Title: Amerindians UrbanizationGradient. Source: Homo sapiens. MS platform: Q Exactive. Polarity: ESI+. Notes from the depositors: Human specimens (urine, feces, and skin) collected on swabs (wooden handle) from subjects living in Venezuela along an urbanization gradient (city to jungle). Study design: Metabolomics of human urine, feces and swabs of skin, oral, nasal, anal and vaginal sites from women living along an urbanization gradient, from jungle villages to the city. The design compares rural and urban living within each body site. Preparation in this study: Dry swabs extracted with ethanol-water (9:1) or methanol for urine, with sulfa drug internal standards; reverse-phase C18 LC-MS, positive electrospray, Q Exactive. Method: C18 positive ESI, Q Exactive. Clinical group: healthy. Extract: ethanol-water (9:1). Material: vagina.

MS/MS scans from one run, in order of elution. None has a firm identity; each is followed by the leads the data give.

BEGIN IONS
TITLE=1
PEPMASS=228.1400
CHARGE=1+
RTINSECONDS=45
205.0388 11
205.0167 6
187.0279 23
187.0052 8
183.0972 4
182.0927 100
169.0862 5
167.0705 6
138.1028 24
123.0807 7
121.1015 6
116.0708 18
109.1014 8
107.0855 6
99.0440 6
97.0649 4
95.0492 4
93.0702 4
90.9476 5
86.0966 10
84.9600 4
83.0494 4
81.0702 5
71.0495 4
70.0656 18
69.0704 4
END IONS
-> Fragments with one fitting formula: 109.1014 C8H13+, 107.0855 C8H11+, 86.0966 C5H12N+, 70.0656 C4H8N+. Often a marker: 70.0656 (proline immonium); isomers are possible. No formula scored well. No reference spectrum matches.

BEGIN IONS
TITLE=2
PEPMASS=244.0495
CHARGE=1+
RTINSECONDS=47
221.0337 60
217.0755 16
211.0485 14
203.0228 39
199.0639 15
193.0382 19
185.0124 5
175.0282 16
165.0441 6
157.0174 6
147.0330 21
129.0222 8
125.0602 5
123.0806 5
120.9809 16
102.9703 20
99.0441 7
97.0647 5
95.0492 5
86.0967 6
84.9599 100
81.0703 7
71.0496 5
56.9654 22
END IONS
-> Probably not a sample metabolite as such: calcium adduct ion, CaC8H14NO5+. (p = 0.68)

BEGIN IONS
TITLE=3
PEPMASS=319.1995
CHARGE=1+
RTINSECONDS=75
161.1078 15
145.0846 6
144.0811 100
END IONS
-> No formula scored well. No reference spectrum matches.

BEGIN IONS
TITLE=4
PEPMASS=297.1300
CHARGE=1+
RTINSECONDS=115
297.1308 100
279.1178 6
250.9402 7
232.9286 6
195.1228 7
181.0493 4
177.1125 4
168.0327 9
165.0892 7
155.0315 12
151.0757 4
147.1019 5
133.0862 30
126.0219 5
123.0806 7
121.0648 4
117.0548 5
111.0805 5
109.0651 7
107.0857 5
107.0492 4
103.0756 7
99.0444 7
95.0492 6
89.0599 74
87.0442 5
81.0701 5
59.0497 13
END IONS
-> Ion C13H22NaO6+, likely [M+Na]+ of C13H22O6; structure open. This scan alone may not settle the call. (p = 0.75).
Annotated peaks: 59.0497 = C3H7O+; 81.0701 = C6H9+; 87.0442 = C4H7O2+; 89.0599 = C4H9O2+; 95.0492 = C6H7O+; 99.0444 = C5H7O2+; 103.0756 = C5H11O2+; 107.0492 = C7H7O+; 107.0857 = C8H11+; 109.0651 = C7H9O+; 111.0805 = C7H11O+; 117.0548 = C5H9O3+; 121.0648 = C8H9O+; 133.0862 = C6H13O3+; 147.1019 = C7H15O3+; 151.0757 = C9H11O2+; 155.0315 = C5H8NaO4+; 165.0892 = C8H14NaO2+; 177.1125 = C8H17O4+; 195.1228 = C8H19O5+; 297.1308 = precursor

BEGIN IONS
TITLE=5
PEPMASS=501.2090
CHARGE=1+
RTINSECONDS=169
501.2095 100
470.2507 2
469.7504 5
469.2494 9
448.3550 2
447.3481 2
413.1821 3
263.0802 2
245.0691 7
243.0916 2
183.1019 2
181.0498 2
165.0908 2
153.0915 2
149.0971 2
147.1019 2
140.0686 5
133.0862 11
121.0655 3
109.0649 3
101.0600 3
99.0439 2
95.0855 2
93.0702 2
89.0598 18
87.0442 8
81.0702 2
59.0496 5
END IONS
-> Best ion formula, uncertain: C25H34NaO9+. (p = 0.59).
Annotated peaks: 59.0496 = C3H7O+; 81.0702 = C6H9+; 87.0442 = C4H7O2+; 89.0598 = C4H9O2+; 93.0702 = C7H9+; 95.0855 = C7H11+; 99.0439 = C5H7O2+; 101.0600 = C5H9O2+; 109.0649 = C7H9O+; 121.0655 = C8H9O+; 133.0862 = C6H13O3+; 147.1019 = C7H15O3+; 149.0971 = C10H13O+; 153.0915 = C9H13O2+; 165.0908 = C10H13O2+; 181.0498 = C9H9O4+; 183.1019 = C10H15O3+; 413.1821 = C20H29O9+ (C5H5Na lost); 501.2095 = precursor

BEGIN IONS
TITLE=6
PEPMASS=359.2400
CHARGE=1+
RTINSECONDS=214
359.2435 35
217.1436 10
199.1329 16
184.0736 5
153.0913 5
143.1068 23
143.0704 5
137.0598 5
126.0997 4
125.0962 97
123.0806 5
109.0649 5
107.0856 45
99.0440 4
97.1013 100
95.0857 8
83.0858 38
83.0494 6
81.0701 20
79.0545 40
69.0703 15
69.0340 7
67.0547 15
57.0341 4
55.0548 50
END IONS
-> Fragments with one fitting formula: 143.1068 C8H15O2+, 143.0704 C7H11O3+, 107.0856 C8H11+, 97.1013 C7H13+, 95.0857 C7H11+, 83.0858 C6H11+, 83.0494 C5H7O+, 81.0701 C6H9+, 79.0545 C6H7+, 69.0703 C5H9+, 69.0340 C4H5O+, 67.0547 C5H7+, 55.0548 C4H7+. No formula scored well. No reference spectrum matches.

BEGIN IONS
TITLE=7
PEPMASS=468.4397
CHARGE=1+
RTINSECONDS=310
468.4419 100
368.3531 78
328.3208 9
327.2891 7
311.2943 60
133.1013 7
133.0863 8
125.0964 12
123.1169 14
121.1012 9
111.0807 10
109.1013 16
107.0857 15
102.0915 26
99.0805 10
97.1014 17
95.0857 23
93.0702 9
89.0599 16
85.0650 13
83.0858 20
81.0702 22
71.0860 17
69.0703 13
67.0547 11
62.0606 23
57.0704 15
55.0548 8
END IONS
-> Ion C29H58NO3+, likely [M+H]+ of C29H57NO3; structure open. This scan alone may not settle the call. (p = 0.79).
Structure candidates for C29H57NO3 [M+H]+, most likely first: 0.39 CCCCCCCCCCCCCCCCCC(=O)OCCN1C(C)(C)CC(O)CC1(C)C; 0.61 other
Annotated peaks: 55.0548 = C4H7+; 57.0704 = C4H9+; 62.0606 = C2H8NO+; 67.0547 = C5H7+; 69.0703 = C5H9+; 71.0860 = C5H11+; 81.0702 = C6H9+; 83.0858 = C6H11+; 85.0650 = C5H9O+; 93.0702 = C7H9+; 95.0857 = C7H11+; 97.1014 = C7H13+; 99.0805 = C6H11O+; 102.0915 = C5H12NO+; 107.0857 = C8H11+; 109.1013 = C8H13+; 111.0807 = C7H11O+; 123.1169 = C9H15+; 133.1013 = C10H13+; 311.2943 = C20H39O2+; 327.2891 = C20H39O3+; 328.3208 = C20H42NO2+; 368.3531 = C23H46NO2+; 468.4419 = precursor

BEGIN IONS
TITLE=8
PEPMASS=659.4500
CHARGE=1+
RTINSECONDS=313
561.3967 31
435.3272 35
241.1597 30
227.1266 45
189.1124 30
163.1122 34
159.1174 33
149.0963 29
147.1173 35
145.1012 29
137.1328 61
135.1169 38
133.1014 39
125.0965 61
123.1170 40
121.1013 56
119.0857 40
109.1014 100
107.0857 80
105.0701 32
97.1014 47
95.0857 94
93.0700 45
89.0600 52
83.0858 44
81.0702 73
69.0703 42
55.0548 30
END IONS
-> Fragments with one fitting formula: 163.1122 C11H15O+, 159.1174 C12H15+, 149.0963 C10H13O+, 147.1173 C11H15+, 145.1012 C11H13+, 137.1328 C10H17+, 135.1169 C10H15+, 133.1014 C10H13+, 123.1170 C9H15+, 119.0857 C9H11+, 109.1014 C8H13+, 107.0857 C8H11+, 105.0701 C8H9+, 97.1014 C7H13+, 95.0857 C7H11+, 93.0700 C7H9+, 89.0600 C4H9O2+, 83.0858 C6H11+, 81.0702 C6H9+, 69.0703 C5H9+, 55.0548 C4H7+. Often a marker: 89.0600 (polyethylene glycol unit); isomers are possible. Ranked ion formulas (unconfirmed): C39H63O8+ (score 0.19, explains 95%); C37H64NaO8+ (score 0.10, explains 96%). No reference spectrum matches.

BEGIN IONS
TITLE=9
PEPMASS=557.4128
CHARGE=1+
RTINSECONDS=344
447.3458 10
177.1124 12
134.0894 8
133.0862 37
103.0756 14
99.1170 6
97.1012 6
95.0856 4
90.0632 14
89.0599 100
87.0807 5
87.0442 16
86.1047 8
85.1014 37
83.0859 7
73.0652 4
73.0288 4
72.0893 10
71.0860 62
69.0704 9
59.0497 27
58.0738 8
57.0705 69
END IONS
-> Fragments with one fitting formula: 133.0862 C6H13O3+, 103.0756 C5H11O2+, 99.1170 C7H15+, 97.1012 C7H13+, 89.0599 C4H9O2+, 87.0807 C5H11O+, 87.0442 C4H7O2+, 85.1014 C6H13+, 83.0859 C6H11+, 71.0860 C5H11+, 69.0704 C5H9+, 59.0497 C3H7O+, 57.0705 C4H9+. Often a marker: 133.0862 (polyethylene glycol unit), 89.0599 (polyethylene glycol unit); isomers are possible. No formula scored well. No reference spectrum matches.

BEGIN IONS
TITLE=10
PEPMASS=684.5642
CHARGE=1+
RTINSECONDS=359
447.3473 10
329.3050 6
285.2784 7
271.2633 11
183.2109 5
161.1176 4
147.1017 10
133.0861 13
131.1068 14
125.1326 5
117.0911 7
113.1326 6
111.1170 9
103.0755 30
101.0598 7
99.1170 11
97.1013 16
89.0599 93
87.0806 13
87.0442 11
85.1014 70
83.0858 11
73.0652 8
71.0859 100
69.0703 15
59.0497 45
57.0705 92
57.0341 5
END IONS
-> Ion C36H78NO10+, likely [M+NH4]+ of C36H74O10; structure open. Class: Organooxygen compounds. (p = 0.97).
Structure candidates for C36H74O10 [M+NH4]+, most likely first: 0.09 CCCCCCCCCCCCCCOCC(C)OCC(C)OCC(C)OCC(C)OCCOCCOCCOCCOCCO; 0.09 CCCCCCCCCCCCOCC(C)OCC(C)OCC(C)OCC(C)OCC(C)OCC(C)OCCOCCOCCO; 0.05 CCCCCCCCCCCCCCCCCCOCCOCCOCCOCCOCCOCCOCCOCCOCCO; 0.77 other
Annotated peaks: 57.0341 = C3H5O+; 57.0705 = C4H9+; 59.0497 = C3H7O+; 69.0703 = C5H9+; 71.0859 = C5H11+; 73.0652 = C4H9O+; 83.0858 = C6H11+; 85.1014 = C6H13+; 87.0442 = C4H7O2+; 87.0806 = C5H11O+; 97.1013 = C7H13+; 99.1170 = C7H15+; 101.0598 = C5H9O2+; 103.0755 = C5H11O2+; 111.1170 = C8H15+; 113.1326 = C8H17+; 117.0911 = C6H13O2+; 125.1326 = C9H17+; 131.1068 = C7H15O2+; 147.1017 = C7H15O3+; 161.1176 = C8H17O3+; 183.2109 = C13H27+; 271.2633 = C17H35O2+; 285.2784 = C18H37O2+; 329.3050 = C20H41O3+

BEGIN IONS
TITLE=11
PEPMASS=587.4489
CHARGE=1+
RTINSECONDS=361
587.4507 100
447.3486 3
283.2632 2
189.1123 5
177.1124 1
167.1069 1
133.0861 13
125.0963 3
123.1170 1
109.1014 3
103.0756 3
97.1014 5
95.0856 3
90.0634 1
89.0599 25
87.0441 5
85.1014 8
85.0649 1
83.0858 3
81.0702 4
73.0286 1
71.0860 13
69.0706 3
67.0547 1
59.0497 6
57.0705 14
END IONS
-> Ion C31H64NaO8+, likely [M+Na]+ of C31H64O8; structure open. Class: Organooxygen compounds. This ion alone may not settle the call. (p = 0.79).
Annotated peaks: 57.0705 = C4H9+; 59.0497 = C3H7O+; 67.0547 = C5H7+; 69.0706 = C5H9+; 71.0860 = C5H11+; 73.0286 = C3H5O2+; 81.0702 = C6H9+; 83.0858 = C6H11+; 85.0649 = C5H9O+; 85.1014 = C6H13+; 87.0441 = C4H7O2+; 95.0856 = C7H11+; 97.1014 = C7H13+; 103.0756 = C5H11O2+; 109.1014 = C8H13+; 123.1170 = C9H15+; 167.1069 = C10H15O2+; 189.1123 = C9H17O4+; 283.2632 = C18H35O2+; 587.4507 = precursor

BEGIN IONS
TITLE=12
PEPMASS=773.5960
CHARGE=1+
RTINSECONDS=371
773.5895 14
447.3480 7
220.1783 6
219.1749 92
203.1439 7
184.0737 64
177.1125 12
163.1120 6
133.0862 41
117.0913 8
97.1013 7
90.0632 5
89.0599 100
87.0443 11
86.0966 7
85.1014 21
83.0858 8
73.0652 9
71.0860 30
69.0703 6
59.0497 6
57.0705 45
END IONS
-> Fragments with one fitting formula: 163.1120 C11H15O+, 133.0862 C6H13O3+, 117.0913 C6H13O2+, 97.1013 C7H13+, 89.0599 C4H9O2+, 87.0443 C4H7O2+, 86.0966 C5H12N+, 85.1014 C6H13+, 83.0858 C6H11+, 73.0652 C4H9O+, 71.0860 C5H11+, 69.0703 C5H9+, 59.0497 C3H7O+, 57.0705 C4H9+. Often a marker: 133.0862 (polyethylene glycol unit), 89.0599 (polyethylene glycol unit); isomers are possible. No formula scored well. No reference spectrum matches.

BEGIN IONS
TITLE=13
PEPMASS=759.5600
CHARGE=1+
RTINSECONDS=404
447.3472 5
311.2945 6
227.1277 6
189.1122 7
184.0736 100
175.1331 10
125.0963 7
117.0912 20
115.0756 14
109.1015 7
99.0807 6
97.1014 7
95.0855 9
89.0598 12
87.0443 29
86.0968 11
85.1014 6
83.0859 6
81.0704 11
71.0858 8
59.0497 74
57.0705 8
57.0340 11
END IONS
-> Fragments with one fitting formula: 117.0912 C6H13O2+, 115.0756 C6H11O2+, 109.1015 C8H13+, 99.0807 C6H11O+, 97.1014 C7H13+, 95.0855 C7H11+, 89.0598 C4H9O2+, 87.0443 C4H7O2+, 86.0968 C5H12N+, 85.1014 C6H13+, 83.0859 C6H11+, 81.0704 C6H9+, 71.0858 C5H11+, 59.0497 C3H7O+, 57.0705 C4H9+, 57.0340 C3H5O+. No formula scored well. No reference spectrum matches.

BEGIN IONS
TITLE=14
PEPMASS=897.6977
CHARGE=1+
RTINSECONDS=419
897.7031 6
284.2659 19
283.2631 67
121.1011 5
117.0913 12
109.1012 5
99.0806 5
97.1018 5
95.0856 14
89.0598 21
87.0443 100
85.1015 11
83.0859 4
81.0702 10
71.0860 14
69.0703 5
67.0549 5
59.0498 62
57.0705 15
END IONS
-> Best ion formula, uncertain: C57H94NaO6+.
Annotated peaks: 57.0705 = C4H9+; 59.0498 = C3H7O+; 67.0549 = C5H7+; 69.0703 = C5H9+; 71.0860 = C5H11+; 81.0702 = C6H9+; 83.0859 = C6H11+; 85.1015 = C6H13+; 87.0443 = C4H7O2+; 95.0856 = C7H11+; 97.1018 = C7H13+; 99.0806 = C6H11O+; 109.1012 = C8H13+; 117.0913 = C6H13O2+; 283.2631 = C18H35O2+; 897.7031 = precursor

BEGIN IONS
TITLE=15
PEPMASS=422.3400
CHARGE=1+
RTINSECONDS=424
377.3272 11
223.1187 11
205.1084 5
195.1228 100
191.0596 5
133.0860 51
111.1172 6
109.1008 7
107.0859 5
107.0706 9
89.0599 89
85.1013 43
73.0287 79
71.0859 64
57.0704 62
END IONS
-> Fragments with one fitting formula: 111.1172 C8H15+, 109.1008 C8H13+, 107.0706 C4H11O3+, 89.0599 C4H9O2+, 85.1013 C6H13+, 73.0287 C3H5O2+, 71.0859 C5H11+, 57.0704 C4H9+. Often a marker: 89.0599 (polyethylene glycol unit); isomers are possible. No formula scored well. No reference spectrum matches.
